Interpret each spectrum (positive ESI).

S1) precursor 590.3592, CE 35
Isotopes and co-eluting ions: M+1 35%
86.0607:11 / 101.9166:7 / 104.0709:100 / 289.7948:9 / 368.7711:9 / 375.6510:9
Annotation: Fragments with one fitting formula: 104.0709 C4H10NO2+, 86.0607 C4H8NO+. Formula candidates: C33H53NO6P+, score 0.21. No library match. tR 1.7 min.

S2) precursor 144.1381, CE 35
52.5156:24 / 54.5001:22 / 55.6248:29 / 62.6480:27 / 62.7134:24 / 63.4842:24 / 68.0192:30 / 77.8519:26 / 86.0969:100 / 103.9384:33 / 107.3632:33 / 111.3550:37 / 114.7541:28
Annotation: Composition C8H18NO+; not identified further. Some main peaks are unassigned, so the spectrum may be mixed. The spectrum may be mixed. tR 2.0 min.

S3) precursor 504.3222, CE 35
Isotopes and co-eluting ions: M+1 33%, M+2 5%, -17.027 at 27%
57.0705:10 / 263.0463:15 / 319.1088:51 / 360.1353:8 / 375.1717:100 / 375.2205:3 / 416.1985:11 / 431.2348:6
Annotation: [M+NH4]+ of C29H43O4P; best candidate, uncertain: CC(C)(C)c1cc2c(c(C(C)(C)C)c1)OP(=O)(O)Oc1c(cc(C(C)(C)C)cc1C(C)(C)C)C2. (p = 0.60). tR 1.5 min.
Peaks: 431.2348 C25H36O4P+ (loss of C4H11N) | 375.1717 C21H28O4P+ (loss of C8H19N) | 319.1088 C17H20O4P+ (loss of C12H27N) | 263.0463 C13H12O4P+ | 57.0705 C4H9+
Candidates for C29H43O4P [M+NH4]+, with the chance of each: CC(C)(C)c1cc2c(c(C(C)(C)C)c1)OP(=O)(O)Oc1c(cc(C(C)(C)C)cc1C(C)(C)C)C2 (0.60) | none of these (0.40)

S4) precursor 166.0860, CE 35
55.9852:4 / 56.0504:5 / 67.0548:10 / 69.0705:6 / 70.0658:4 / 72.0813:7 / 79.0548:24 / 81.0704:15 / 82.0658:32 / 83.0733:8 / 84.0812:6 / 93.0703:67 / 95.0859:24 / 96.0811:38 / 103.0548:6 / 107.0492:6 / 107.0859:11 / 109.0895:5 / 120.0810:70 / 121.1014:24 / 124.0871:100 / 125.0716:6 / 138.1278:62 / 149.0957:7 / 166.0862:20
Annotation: C9H12NO2+; most likely C9H11NO2 as [M+H]+. No structure assigned. (p = 0.81) The spectrum may be mixed. tR 2.1 min.
Peaks: 166.0862 C9H12NO2+ precursor | 120.0810 C8H10N+ (loss of CH2O2) | 107.0859 C8H11+ (loss of CHNO2) | 107.0492 C7H7O+ (loss of C2H5NO) | 103.0548 C8H7+ (loss of CH5NO2) | 96.0811 C6H10N+ (loss of C3H2O2) | 95.0859 C7H11+ (loss of C2HNO2) | 93.0703 C7H9+ (loss of C2H3NO2) | 84.0812 C5H10N+ (loss of C4H2O2) | 82.0658 C5H8N+ (loss of C4H4O2) | 81.0704 C6H9+ (loss of C3H3NO2) | 79.0548 C6H7+ (loss of C3H5NO2) | 69.0705 C5H9+ (loss of C4H3NO2) | 67.0548 C5H7+ (loss of C4H5NO2) | 56.0504 C3H6N+ (loss of C6H6O2)
Candidates for C9H11NO2 [M+H]+, with the chance of each: Phenylalanine, NC(Cc1ccccc1)C(=O)O (0.14) | 5-methyl-3a,4,7,7a-tetrahydroisoindole-1,3-dione, CC1=CCC2C(=O)NC(=O)C2C1 (0.05) | none of these (0.81)

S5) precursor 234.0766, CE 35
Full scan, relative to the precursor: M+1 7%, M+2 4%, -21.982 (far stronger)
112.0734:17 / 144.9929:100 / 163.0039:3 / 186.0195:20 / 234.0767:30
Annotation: [M+Na]+ of C7H17NO4S; best candidate, uncertain: C[N+](C)(CCO)CCCS(=O)(=O)[O-]. Likely class: Organic sulfonic acids and derivatives. (p = 0.53). tR 1.7 min.
Peaks: 234.0767 C7H17NNaO4S+ precursor | 144.9929 C3H6NaO3S+ (loss of C4H11NO) | 112.0734 C4H11NNaO+ (loss of C3H6O3S)
Candidates for C7H17NO4S [M+Na]+, with the chance of each: C[N+](C)(CCO)CCCS(=O)(=O)[O-] (0.53) | none of these (0.47)

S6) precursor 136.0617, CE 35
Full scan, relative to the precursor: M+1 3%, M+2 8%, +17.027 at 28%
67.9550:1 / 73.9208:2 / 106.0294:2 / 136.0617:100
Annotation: Composition C5H6N5+; not identified further. A better scan would help confirm this. tR 2.3 min.

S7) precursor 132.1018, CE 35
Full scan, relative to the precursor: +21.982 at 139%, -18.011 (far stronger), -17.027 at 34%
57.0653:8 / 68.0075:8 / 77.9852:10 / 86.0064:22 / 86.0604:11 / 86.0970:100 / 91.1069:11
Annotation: C6H14NO2+; most likely C6H13NO2 as [M+H]+. No structure assigned. Likely class: Carboxylic acids and derivatives. A better scan would help confirm this. (p = 0.78). tR 2.1 min.
Peaks: 86.0970 C5H12N+ (loss of CH2O2) | 86.0604 C4H8NO+ (loss of C2H6O)
Candidates for C6H13NO2 [M+H]+, with the chance of each: Leucine, CC(C)CC(N)C(=O)O (0.25) | Isoleucine, CCC(C)C(N)C(=O)O (0.03) | none of these (0.72)

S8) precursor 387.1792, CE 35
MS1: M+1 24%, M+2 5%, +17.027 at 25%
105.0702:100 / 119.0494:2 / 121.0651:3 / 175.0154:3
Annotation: [M+H]+ of C22H26O6; best candidate, uncertain: Cc1ccc(C2OC3COC(c4ccc(C)cc4)OC3C(C(O)CO)O2)cc1. (p = 0.50). tR 1.8 min.
Peaks: 105.0702 C8H9+
Candidates for C22H26O6 [M+H]+, with the chance of each: Cc1ccc(C2OC3COC(c4ccc(C)cc4)OC3C(C(O)CO)O2)cc1 (0.50) | Cc1ccc(C2OCC(C3OC(c4ccc(C)cc4)OC3C(O)CO)O2)cc1 (0.05) | Cc1ccc(C2OCC(C(O)C(O)C3COC(c4ccc(C)cc4)O3)O2)cc1 (0.04) | none of these (0.41)

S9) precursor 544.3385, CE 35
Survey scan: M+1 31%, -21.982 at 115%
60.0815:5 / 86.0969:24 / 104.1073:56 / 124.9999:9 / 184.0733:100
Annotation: A weak lead: LPC 20:4, C28H50NO7P, [M+H]+. (p = 0.62). tR 1.9 min.
Peaks: 184.0733 C5H15NO4P+ | 124.9999 C2H6O4P+ | 104.1073 C5H14NO+ | 86.0969 C5H12N+ | 60.0815 C3H10N+

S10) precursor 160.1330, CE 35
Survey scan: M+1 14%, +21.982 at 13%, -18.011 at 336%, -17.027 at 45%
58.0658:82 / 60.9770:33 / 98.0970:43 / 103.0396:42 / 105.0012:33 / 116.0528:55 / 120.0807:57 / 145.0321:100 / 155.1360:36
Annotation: Ion formula probably C8H18NO2+. Some main peaks are unassigned, so the spectrum may be mixed. tR 2.2 min.

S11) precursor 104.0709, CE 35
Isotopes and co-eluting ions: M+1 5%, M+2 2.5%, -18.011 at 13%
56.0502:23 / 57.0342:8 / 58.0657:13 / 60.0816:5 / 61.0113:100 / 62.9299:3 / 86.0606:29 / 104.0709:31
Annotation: C4H10NO2+; most likely C4H9NO2 as [M+H]+. No structure assigned. tR 2.1 min.

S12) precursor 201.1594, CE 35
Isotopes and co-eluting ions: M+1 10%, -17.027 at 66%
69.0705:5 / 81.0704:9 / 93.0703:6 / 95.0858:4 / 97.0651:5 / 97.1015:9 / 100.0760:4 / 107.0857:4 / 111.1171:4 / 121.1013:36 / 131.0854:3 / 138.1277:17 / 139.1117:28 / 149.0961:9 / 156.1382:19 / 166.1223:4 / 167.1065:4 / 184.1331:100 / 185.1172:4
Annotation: [M+H]+ of C10H20N2O2; best candidate, uncertain: decanediamide, NC(=O)CCCCCCCCC(N)=O. Likely class: Fatty Acyls. (p = 0.63). tR 2.2 min.
Peaks: 184.1331 C10H18NO2+ (loss of NH3) | 166.1223 C10H16NO+ (loss of H2O + NH3) | 156.1382 C9H18NO+ (loss of CH3NO) | 139.1117 C9H15O+ (loss of CH6N2O) | 138.1277 C9H16N+ (loss of CH5NO2) | 121.1013 C9H13+ (loss of CH8N2O2) | 111.1171 C8H15+ (loss of C2H6N2O2) | 97.1015 C7H13+ (loss of C3H8N2O2) | 97.0651 C6H9O+ (loss of C4H12N2O) | 93.0703 C7H9+ (loss of C3H12N2O2) | 81.0704 C6H9+ (loss of C4H12N2O2) | 69.0705 C5H9+ (loss of C5H12N2O2)
Candidates for C10H20N2O2 [M+H]+, with the chance of each: decanediamide, NC(=O)CCCCCCCCC(N)=O (0.63) | 2-methylnonanediamide, CC(CCCCCCC(N)=O)C(N)=O (0.03) | none of these (0.34)

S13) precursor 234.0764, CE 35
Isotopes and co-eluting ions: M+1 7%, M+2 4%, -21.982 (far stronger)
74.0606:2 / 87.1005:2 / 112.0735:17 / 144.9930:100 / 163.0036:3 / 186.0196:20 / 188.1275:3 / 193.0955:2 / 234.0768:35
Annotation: [M+Na]+ of C7H17NO4S; best candidate, uncertain: C[N+](C)(CCO)CCCS(=O)(=O)[O-]. Likely class: Organic sulfonic acids and derivatives. (p = 0.52). tR 2.3 min.
Peaks: 234.0768 C7H17NNaO4S+ precursor | 144.9930 C3H6NaO3S+ (loss of C4H11NO) | 112.0735 C4H11NNaO+ (loss of C3H6O3S)
Candidates for C7H17NO4S [M+Na]+, with the chance of each: C[N+](C)(CCO)CCCS(=O)(=O)[O-] (0.52) | none of these (0.48)

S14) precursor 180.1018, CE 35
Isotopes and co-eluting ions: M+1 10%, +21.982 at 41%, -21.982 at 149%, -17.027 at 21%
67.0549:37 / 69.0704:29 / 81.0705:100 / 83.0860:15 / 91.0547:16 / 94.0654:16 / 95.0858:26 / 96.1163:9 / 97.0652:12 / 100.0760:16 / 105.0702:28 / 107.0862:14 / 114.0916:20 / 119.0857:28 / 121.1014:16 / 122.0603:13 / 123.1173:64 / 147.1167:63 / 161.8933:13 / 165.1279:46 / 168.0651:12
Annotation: Ion formula probably C10H14NO2+. (p = 0.71). tR 2.0 min.
Peaks: 122.0603 C7H8NO+ (loss of C3H6O) | 121.1014 C9H13+ (loss of CHNO2) | 119.0857 C9H11+ (loss of CH3NO2) | 114.0916 C6H12NO+ (loss of C4H2O) | 107.0862 C8H11+ (loss of C2H3NO2) | 105.0702 C8H9+ (loss of C2H5NO2) | 100.0760 C5H10NO+ (loss of C5H4O) | 97.0652 C6H9O+ (loss of C4H5NO) | 95.0858 C7H11+ (loss of C3H3NO2) | 94.0654 C6H8N+ (loss of C4H6O2) | 91.0547 C7H7+ (loss of C3H7NO2) | 83.0860 C6H11+ (loss of C4H3NO2) | 81.0705 C6H9+ (loss of C4H5NO2) | 69.0704 C5H9+ (loss of C5H5NO2) | 67.0549 C5H7+ (loss of C5H7NO2)

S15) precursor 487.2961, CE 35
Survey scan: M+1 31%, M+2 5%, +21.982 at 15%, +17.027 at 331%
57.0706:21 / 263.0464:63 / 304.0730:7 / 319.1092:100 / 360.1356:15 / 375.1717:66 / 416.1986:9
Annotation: [M+H]+ of C29H43O4P; best candidate, uncertain: CC(C)(C)c1cc2c(c(C(C)(C)C)c1)OP(=O)(O)Oc1c(cc(C(C)(C)C)cc1C(C)(C)C)C2. Likely class: Organic phosphoric acids and derivatives. (p = 0.52). tR 1.6 min.
Peaks: 375.1717 C21H28O4P+ (loss of C8H16) | 319.1092 C17H20O4P+ (loss of C12H24) | 263.0464 C13H12O4P+ | 57.0706 C4H9+
Candidates for C29H43O4P [M+H]+, with the chance of each: CC(C)(C)c1cc2c(c(C(C)(C)C)c1)OP(=O)(O)Oc1c(cc(C(C)(C)C)cc1C(C)(C)C)C2 (0.52) | CC(C)(C)c1ccc2c(C(C)(C)C)c1Cc1c(C(C)(C)C)ccc(c1C(C)(C)C)OP(=O)(O)O2 (0.04) | COP1(=O)Oc2c(cc(C(C)(C)C)cc2C(C)(C)C)-c2cc(C(C)(C)C)cc(C(C)(C)C)c2O1 (0.04) | CC(C)(C)c1cc2c(c(C(C)(C)C)c1)Cc1c(cc(C(C)(C)C)cc1C(C)(C)C)OP(=O)(O)O2 (0.04) | none of these (0.36)

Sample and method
Species: Mus musculus
MS platform: Thermo Q Exactive Orbitrap
Genotype: wild type
Material: placenta
Method: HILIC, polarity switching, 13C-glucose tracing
Sample metadata: chromatography: HILIC; SeQuant ZIC-HILIC (150 x 2.1mm,5um)
Study: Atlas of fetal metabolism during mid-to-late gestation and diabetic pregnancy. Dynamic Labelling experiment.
